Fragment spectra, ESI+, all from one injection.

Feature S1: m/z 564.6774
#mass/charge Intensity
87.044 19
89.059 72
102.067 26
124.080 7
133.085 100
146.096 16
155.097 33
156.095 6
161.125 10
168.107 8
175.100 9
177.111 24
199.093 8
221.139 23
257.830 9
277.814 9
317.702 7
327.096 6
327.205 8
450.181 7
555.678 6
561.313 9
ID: Small ions: 146.096 C10H12N+, 89.059 C4H9O2+, 87.044 C4H7O2+. Commonly read as 89.059 (polyethylene glycol unit), though other structures fit. tR 3.9 min.

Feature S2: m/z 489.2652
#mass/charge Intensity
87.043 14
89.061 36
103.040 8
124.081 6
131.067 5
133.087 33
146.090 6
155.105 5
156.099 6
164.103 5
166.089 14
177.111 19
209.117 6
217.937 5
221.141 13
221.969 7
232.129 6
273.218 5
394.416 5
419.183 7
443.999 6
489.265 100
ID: Small ions: 87.043 C4H7O2+. tR 4.0 min.

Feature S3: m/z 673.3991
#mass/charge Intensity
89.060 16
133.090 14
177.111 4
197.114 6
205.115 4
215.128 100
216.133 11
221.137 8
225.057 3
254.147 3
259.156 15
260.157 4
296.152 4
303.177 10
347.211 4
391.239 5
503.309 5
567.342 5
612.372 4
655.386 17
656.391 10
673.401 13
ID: Tentative composition C31H61O15+. This scan alone may not settle the call. Estimated probability 0.75. tR 3.9 min.
Fragment ions: 673.401 C31H61O15+ precursor; 655.386 C31H59O14+ loss of H2O; 221.137 C10H21O5+; 215.128 C11H19O4+; 177.111 C8H17O4+; 89.060 C4H9O2+

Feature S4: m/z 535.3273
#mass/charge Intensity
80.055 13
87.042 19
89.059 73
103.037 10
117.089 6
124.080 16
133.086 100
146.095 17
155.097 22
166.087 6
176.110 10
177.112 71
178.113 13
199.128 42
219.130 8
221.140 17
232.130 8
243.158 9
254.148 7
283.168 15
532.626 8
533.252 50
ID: Tentative composition C30H47O8+. This scan alone may not settle the call. Estimated probability 0.75. tR 3.8 min.
Fragment ions: 283.168 C19H23O2+; 243.158 C13H23O4+

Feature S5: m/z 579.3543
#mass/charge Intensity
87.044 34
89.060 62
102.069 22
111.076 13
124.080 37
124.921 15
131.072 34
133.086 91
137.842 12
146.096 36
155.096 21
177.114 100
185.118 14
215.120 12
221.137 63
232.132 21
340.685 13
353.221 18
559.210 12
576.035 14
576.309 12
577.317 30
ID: Tentative composition C32H51O9+. This scan alone may not settle the call. Some main peaks are unassigned, so the spectrum may be mixed. tR 3.9 min.

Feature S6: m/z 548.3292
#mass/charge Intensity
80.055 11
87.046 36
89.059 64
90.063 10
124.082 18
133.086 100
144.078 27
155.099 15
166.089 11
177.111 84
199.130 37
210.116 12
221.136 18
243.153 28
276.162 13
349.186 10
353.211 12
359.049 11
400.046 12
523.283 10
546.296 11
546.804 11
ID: Small ions: 89.059 C4H9O2+. Commonly read as 89.059 (polyethylene glycol unit), though other structures fit. tR 3.8 min.

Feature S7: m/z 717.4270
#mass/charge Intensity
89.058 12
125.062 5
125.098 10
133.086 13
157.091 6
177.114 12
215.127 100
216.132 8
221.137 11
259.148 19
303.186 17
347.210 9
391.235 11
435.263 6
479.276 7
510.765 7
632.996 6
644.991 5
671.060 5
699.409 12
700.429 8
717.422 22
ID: Tentative composition C33H65O16+. This scan alone may not settle the call. Estimated probability 0.75. tR 4.0 min.
Fragment ions: 717.422 C33H65O16+ precursor; 259.148 C20H19+; 221.137 C10H21O5+; 215.127 C11H19O4+

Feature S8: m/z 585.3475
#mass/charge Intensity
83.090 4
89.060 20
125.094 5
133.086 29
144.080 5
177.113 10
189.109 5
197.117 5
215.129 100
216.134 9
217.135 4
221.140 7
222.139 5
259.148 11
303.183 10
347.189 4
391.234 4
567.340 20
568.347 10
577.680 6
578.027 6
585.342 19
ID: Ion C27H53O13+, likely [M+H]+ of C27H52O13; structure open. tR 3.9 min.

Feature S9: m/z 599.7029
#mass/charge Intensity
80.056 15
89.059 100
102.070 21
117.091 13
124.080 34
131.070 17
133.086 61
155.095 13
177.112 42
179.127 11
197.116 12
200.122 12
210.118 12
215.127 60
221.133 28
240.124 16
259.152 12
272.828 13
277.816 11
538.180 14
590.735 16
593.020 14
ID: Small ions: 131.070 C6H11O3+, 89.059 C4H9O2+. Commonly read as 89.059 (polyethylene glycol unit), though other structures fit. tR 3.9 min.

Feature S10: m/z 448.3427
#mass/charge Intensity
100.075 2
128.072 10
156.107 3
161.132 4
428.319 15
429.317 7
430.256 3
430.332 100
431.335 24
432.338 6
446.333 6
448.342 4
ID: The ion is C27H46NO4+. This scan alone may not settle the call. Estimated probability 0.94. tR 3.9 min.
Fragment ions: 448.342 C27H46NO4+ precursor; 430.332 C27H44NO3+ loss of H2O; 161.132 C12H17+

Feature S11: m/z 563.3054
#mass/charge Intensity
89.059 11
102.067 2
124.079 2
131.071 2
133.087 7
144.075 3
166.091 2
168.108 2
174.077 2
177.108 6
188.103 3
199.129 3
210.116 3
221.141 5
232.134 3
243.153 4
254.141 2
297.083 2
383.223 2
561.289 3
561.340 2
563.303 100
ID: The ion is C25H48NaO12+. This ion alone may not settle the call. tR 3.8 min.

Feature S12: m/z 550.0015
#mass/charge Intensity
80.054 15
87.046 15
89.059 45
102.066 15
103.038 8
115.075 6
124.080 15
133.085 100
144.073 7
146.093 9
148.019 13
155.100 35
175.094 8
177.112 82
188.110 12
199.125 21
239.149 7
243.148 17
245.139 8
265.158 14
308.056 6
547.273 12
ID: Small ions: 103.038 C4H7O3+, 89.059 C4H9O2+. Commonly read as 89.059 (polyethylene glycol unit), though other structures fit. tR 3.8 min.

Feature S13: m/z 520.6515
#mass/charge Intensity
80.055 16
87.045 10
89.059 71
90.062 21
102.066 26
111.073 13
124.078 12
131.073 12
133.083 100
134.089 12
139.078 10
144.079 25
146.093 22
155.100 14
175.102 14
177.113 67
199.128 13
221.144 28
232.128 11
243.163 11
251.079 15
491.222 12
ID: Small ions: 89.059 C4H9O2+, 87.045 C4H7O2+. Commonly read as 89.059 (polyethylene glycol unit), though other structures fit. tR 3.8 min.

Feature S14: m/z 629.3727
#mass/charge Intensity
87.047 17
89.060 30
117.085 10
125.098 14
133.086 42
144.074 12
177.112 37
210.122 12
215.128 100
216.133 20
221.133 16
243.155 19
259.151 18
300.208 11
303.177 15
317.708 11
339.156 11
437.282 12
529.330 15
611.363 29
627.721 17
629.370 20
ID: Ion C29H57O14+, likely [M+H]+ of C29H56O14; structure open. This scan alone may not settle the call. Estimated probability 0.75. tR 3.9 min.
Fragment ions: 629.370 C29H57O14+ precursor; 611.363 C29H55O13+ loss of H2O; 300.208 C20H28O2+•; 221.133 C17H17+; 215.128 C11H19O4+; 177.112 C8H17O4+; 89.060 C4H9O2+
Structure candidates for C29H56O14 [M+H]+, most likely first: C#CCOCCOCCOCCOCCOCCOCCOCCOCCOCCOCCOCCOCCOCCO, p=35%; none of these, p=65%

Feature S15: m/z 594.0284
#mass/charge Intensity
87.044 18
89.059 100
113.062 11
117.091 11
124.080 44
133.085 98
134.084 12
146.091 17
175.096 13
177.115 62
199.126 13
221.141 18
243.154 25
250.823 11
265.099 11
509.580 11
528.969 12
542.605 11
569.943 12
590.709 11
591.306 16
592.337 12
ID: Small ions: 146.091 C5H12N3O2+, 117.091 C6H13O2+, 89.059 C4H9O2+, 87.044 C4H7O2+. Commonly read as 89.059 (polyethylene glycol unit), though other structures fit. tR 3.9 min.

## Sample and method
Organism or sample type: Homo sapiens
Instrument: maXis impact HD
Sample: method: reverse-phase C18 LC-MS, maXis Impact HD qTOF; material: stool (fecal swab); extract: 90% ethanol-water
Title: American Gut Phase 1 - Metabolomics
Keywords: human, stool, fecal, metabolome
